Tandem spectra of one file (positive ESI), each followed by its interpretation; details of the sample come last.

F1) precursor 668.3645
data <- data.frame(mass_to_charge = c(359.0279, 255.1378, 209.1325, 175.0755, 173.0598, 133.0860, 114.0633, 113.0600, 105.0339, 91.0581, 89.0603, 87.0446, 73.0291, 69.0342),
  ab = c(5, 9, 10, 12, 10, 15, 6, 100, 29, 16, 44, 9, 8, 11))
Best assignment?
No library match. No confident formula. By mass alone: 113.0600 C6H9O2+, 89.0603 C4H9O2+, 87.0446 C4H7O2+, 73.0291 C3H5O2+, 69.0342 C4H5O+. Commonly read as 89.0603 (polyethylene glycol unit), though other structures fit. It comes off at 1049 s.

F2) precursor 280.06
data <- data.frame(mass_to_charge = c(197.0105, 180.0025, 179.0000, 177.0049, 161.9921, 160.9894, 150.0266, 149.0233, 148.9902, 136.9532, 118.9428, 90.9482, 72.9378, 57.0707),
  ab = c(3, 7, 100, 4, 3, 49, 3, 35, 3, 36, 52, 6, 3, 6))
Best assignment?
Reads as metal adduct ion. It comes off at 1045 s.

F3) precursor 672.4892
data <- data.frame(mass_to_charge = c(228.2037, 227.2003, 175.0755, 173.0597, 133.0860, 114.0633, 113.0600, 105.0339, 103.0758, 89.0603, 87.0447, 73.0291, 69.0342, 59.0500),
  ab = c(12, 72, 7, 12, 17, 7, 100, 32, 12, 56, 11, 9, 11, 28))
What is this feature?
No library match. No confident formula. By mass alone: 113.0600 C6H9O2+, 103.0758 C5H11O2+, 89.0603 C4H9O2+, 87.0447 C4H7O2+, 73.0291 C3H5O2+, 69.0342 C4H5O+, 59.0500 C3H7O+. Commonly read as 89.0603 (polyethylene glycol unit), though other structures fit. It comes off at 1047 s.

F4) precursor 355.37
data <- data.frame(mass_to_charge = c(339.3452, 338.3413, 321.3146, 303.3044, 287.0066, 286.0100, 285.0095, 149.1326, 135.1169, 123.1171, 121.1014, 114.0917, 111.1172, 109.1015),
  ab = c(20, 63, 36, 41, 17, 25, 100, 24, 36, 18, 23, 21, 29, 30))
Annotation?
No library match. No confident formula. By mass alone: 149.1326 C11H17+, 135.1169 C10H15+, 123.1171 C9H15+, 121.1014 C9H13+, 114.0917 C6H12NO+, 111.1172 C8H15+, 109.1015 C8H13+. It comes off at 1044 s.

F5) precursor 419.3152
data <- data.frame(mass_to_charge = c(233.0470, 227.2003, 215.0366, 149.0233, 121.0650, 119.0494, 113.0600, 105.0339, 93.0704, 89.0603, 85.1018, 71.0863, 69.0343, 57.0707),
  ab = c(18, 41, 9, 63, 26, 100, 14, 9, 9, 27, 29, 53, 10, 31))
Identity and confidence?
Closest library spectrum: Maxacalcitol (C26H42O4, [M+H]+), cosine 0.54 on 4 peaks; too weak to name it. No confident formula. By mass alone: 121.0650 C8H9O+, 113.0600 C6H9O2+, 93.0704 C7H9+, 89.0603 C4H9O2+, 85.1018 C6H13+, 71.0863 C5H11+, 69.0343 C4H5O+, 57.0707 C4H9+. Commonly read as 89.0603 (polyethylene glycol unit), though other structures fit. It comes off at 1050 s.

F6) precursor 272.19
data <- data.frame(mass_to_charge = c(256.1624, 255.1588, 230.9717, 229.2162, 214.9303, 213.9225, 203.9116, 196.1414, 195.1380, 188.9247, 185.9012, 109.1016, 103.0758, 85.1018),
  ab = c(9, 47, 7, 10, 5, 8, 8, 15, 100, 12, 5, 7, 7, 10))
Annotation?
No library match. No confident formula. By mass alone: 109.1016 C8H13+, 85.1018 C6H13+. It comes off at 1043 s.

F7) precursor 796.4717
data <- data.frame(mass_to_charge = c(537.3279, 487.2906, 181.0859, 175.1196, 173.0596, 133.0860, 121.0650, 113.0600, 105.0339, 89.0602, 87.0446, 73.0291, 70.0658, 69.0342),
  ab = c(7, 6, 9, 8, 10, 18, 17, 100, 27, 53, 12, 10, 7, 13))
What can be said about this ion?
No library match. No confident formula. By mass alone: 121.0650 C8H9O+, 113.0600 C6H9O2+, 89.0602 C4H9O2+, 87.0446 C4H7O2+, 73.0291 C3H5O2+, 70.0658 C4H8N+, 69.0342 C4H5O+. Commonly read as 89.0602 (polyethylene glycol unit), though other structures fit. It comes off at 1042 s.

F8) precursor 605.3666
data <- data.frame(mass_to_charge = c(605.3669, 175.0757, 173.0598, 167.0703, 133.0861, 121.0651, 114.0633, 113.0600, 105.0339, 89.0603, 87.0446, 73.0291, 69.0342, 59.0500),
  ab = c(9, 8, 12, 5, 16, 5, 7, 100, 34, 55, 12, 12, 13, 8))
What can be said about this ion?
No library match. No confident formula. By mass alone: 113.0600 C6H9O2+, 89.0603 C4H9O2+, 87.0446 C4H7O2+, 73.0291 C3H5O2+, 69.0342 C4H5O+, 59.0500 C3H7O+. Commonly read as 89.0603 (polyethylene glycol unit), though other structures fit. It comes off at 1046 s.

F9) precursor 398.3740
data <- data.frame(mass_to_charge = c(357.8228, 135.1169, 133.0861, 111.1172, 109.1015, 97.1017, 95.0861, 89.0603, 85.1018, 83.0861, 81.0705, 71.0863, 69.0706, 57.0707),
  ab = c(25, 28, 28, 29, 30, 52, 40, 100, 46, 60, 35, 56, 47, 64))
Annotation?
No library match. No confident formula. By mass alone: 135.1169 C10H15+, 111.1172 C8H15+, 109.1015 C8H13+, 97.1017 C7H13+, 95.0861 C7H11+, 89.0603 C4H9O2+, 85.1018 C6H13+, 83.0861 C6H11+, 81.0705 C6H9+, 71.0863 C5H11+, 69.0706 C5H9+, 57.0707 C4H9+. Commonly read as 89.0603 (polyethylene glycol unit), though other structures fit. It comes off at 1048 s.

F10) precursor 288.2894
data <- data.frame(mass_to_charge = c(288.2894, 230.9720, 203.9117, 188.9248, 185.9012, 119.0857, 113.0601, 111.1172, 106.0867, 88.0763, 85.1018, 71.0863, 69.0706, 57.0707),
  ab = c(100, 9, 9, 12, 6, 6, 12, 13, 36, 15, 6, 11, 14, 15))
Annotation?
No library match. No confident formula. By mass alone: 106.0867 C4H12NO2+, 88.0763 C4H10NO+, 85.1018 C6H13+, 71.0863 C5H11+, 69.0706 C5H9+, 57.0707 C4H9+. It comes off at 1046 s.

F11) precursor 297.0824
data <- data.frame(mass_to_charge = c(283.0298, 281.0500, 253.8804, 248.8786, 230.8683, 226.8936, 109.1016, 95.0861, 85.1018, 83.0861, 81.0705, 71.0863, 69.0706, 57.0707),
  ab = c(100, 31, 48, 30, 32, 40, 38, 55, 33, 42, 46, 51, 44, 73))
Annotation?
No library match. No confident formula. By mass alone: 95.0861 C7H11+, 85.1018 C6H13+, 83.0861 C6H11+, 81.0705 C6H9+, 71.0863 C5H11+, 69.0706 C5H9+, 57.0707 C4H9+. It comes off at 1042 s.

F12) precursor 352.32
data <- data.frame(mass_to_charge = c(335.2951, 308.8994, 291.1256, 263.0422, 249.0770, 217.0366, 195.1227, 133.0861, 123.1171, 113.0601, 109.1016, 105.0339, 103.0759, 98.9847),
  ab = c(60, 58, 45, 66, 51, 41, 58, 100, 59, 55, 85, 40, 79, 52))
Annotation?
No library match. No confident formula. By mass alone: 133.0861 C6H13O3+, 123.1171 C9H15+, 113.0601 C6H9O2+, 109.1016 C8H13+, 103.0759 C5H11O2+. Commonly read as 133.0861 (polyethylene glycol unit), though other structures fit. It comes off at 1043 s.

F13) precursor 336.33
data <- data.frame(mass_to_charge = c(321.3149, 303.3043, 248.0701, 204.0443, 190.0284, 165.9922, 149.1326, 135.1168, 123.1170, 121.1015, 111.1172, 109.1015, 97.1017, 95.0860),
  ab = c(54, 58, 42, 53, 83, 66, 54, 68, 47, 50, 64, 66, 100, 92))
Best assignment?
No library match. No confident formula. By mass alone: 135.1168 C10H15+, 123.1170 C9H15+, 121.1015 C9H13+, 111.1172 C8H15+, 109.1015 C8H13+, 97.1017 C7H13+, 95.0860 C7H11+. It comes off at 1043 s.

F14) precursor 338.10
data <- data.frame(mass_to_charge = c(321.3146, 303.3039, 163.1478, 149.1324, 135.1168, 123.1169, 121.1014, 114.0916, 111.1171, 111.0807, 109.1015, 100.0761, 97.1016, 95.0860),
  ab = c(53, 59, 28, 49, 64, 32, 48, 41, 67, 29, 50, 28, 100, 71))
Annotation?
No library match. No confident formula. By mass alone: 135.1168 C10H15+, 123.1169 C9H15+, 121.1014 C9H13+, 114.0916 C6H12NO+, 111.1171 C8H15+, 111.0807 C7H11O+, 109.1015 C8H13+, 100.0761 C5H10NO+, 97.1016 C7H13+, 95.0860 C7H11+. It comes off at 1045 s.

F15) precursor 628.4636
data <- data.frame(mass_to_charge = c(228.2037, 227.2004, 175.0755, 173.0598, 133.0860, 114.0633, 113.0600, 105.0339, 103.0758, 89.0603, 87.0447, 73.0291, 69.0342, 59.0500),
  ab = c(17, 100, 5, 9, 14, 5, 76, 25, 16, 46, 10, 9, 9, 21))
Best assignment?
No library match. No confident formula. By mass alone: 113.0600 C6H9O2+, 103.0758 C5H11O2+, 89.0603 C4H9O2+, 87.0447 C4H7O2+, 73.0291 C3H5O2+, 69.0342 C4H5O+, 59.0500 C3H7O+. Commonly read as 89.0603 (polyethylene glycol unit), though other structures fit. It comes off at 1048 s.

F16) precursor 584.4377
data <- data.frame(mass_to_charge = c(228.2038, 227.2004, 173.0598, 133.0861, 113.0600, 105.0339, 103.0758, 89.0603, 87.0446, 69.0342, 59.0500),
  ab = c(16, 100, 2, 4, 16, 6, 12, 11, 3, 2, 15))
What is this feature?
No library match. No confident formula. By mass alone: 113.0600 C6H9O2+, 103.0758 C5H11O2+, 89.0603 C4H9O2+, 59.0500 C3H7O+. It comes off at 1042 s.

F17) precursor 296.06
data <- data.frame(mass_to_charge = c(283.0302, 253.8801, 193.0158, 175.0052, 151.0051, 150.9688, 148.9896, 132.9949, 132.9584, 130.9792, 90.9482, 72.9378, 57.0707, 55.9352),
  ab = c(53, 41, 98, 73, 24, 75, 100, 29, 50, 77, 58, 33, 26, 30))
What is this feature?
Reads as iron adduct ion (FeC15H16N2O+). It comes off at 1045 s.

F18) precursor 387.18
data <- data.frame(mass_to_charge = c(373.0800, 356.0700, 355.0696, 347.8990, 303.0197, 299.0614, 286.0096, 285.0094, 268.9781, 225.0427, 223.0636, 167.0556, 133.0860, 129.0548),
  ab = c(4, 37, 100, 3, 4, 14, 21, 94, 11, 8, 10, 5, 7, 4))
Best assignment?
Reads as siloxane background ion. It comes off at 1044 s.

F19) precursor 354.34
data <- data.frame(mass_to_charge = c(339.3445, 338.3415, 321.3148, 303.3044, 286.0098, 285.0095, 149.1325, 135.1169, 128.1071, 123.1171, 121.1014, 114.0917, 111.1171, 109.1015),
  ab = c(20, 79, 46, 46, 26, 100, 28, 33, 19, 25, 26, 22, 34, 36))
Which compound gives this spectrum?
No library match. No confident formula. By mass alone: 149.1325 C11H17+, 135.1169 C10H15+, 128.1071 C7H14NO+, 123.1171 C9H15+, 121.1014 C9H13+, 114.0917 C6H12NO+, 111.1171 C8H15+, 109.1015 C8H13+. It comes off at 1042 s.

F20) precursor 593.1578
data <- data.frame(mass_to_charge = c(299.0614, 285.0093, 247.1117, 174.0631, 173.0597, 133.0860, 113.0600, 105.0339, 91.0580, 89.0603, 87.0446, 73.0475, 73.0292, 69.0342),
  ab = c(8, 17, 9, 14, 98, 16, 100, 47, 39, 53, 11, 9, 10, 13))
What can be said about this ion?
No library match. No confident formula. By mass alone: 113.0600 C6H9O2+, 89.0603 C4H9O2+, 87.0446 C4H7O2+, 73.0292 C3H5O2+, 69.0342 C4H5O+. Commonly read as 89.0603 (polyethylene glycol unit), though other structures fit. It comes off at 1046 s.

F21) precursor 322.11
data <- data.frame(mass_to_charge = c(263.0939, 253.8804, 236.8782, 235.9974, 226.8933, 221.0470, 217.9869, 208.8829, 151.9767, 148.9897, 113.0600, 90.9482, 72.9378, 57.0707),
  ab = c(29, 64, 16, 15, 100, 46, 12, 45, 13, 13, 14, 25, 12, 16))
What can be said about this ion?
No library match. No confident formula. By mass alone: 113.0600 C6H9O2+, 57.0707 C4H9+. It comes off at 1045 s.

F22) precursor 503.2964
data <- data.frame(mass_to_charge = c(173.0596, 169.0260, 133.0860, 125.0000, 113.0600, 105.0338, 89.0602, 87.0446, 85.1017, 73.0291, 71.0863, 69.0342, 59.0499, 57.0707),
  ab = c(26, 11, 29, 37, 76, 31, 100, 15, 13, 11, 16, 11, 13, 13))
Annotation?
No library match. No confident formula. By mass alone: 113.0600 C6H9O2+, 89.0602 C4H9O2+, 87.0446 C4H7O2+, 85.1017 C6H13+, 73.0291 C3H5O2+, 71.0863 C5H11+, 69.0342 C4H5O+, 59.0499 C3H7O+, 57.0707 C4H9+. Commonly read as 89.0602 (polyethylene glycol unit), though other structures fit. It comes off at 1047 s.

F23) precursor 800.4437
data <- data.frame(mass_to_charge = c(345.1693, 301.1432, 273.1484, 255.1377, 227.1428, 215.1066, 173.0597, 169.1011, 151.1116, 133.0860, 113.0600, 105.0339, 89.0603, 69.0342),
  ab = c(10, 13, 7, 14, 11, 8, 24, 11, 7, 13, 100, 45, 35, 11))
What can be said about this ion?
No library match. No confident formula. By mass alone: 113.0600 C6H9O2+, 89.0603 C4H9O2+, 69.0342 C4H5O+. Commonly read as 89.0603 (polyethylene glycol unit), though other structures fit. It comes off at 1048 s.

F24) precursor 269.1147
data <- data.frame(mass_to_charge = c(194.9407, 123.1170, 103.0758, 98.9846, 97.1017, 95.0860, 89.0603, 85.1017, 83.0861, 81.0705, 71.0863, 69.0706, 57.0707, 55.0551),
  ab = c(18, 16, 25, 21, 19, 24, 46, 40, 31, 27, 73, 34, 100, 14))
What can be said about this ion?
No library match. No confident formula. By mass alone: 123.1170 C9H15+, 103.0758 C5H11O2+, 97.1017 C7H13+, 95.0860 C7H11+, 89.0603 C4H9O2+, 85.1017 C6H13+, 83.0861 C6H11+, 81.0705 C6H9+, 71.0863 C5H11+, 69.0706 C5H9+, 57.0707 C4H9+. Commonly read as 89.0603 (polyethylene glycol unit), though other structures fit. It comes off at 1046 s.

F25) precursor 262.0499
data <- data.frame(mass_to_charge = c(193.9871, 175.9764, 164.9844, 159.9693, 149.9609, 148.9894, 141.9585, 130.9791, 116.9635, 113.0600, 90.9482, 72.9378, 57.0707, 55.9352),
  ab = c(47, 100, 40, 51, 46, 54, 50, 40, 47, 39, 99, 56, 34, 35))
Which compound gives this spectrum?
Reads as inorganic or metal-containing ion. It comes off at 1045 s.

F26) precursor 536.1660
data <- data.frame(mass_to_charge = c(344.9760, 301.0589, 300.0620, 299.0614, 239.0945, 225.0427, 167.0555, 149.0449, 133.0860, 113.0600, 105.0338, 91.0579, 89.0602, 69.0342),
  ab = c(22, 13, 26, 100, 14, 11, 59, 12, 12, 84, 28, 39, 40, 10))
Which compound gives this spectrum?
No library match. No confident formula. By mass alone: 113.0600 C6H9O2+, 89.0602 C4H9O2+, 69.0342 C4H5O+. Commonly read as 89.0602 (polyethylene glycol unit), though other structures fit. It comes off at 1045 s.

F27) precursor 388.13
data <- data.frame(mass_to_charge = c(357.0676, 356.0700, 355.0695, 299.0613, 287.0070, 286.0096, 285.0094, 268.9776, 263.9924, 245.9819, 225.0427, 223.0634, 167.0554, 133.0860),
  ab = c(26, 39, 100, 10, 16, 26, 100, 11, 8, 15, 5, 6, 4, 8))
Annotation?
Reads as siloxane background ion. It comes off at 1050 s.

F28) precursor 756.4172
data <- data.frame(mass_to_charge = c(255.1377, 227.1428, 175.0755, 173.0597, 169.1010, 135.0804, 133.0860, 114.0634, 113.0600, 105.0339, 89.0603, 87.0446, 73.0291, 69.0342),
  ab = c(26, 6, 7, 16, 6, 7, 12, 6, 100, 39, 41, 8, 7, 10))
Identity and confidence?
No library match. No confident formula. By mass alone: 113.0600 C6H9O2+, 89.0603 C4H9O2+, 87.0446 C4H7O2+, 73.0291 C3H5O2+, 69.0342 C4H5O+. Commonly read as 89.0603 (polyethylene glycol unit), though other structures fit. It comes off at 1048 s.

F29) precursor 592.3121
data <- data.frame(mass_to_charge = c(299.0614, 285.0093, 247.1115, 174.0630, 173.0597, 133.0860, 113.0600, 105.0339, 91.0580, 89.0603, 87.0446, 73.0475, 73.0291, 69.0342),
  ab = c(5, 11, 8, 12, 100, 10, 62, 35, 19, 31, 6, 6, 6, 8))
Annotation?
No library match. No confident formula. By mass alone: 113.0600 C6H9O2+, 89.0603 C4H9O2+, 87.0446 C4H7O2+, 73.0291 C3H5O2+, 69.0342 C4H5O+. Commonly read as 89.0603 (polyethylene glycol unit), though other structures fit. It comes off at 1048 s.

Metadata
Organism or sample type: Theonella swinhoei
MS platform: Q Exactive
Study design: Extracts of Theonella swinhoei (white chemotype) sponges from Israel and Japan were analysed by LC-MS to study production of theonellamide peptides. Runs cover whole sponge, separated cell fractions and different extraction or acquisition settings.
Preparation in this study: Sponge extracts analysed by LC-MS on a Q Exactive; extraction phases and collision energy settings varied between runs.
Data set: Theonella swinhoei (white chemotype)
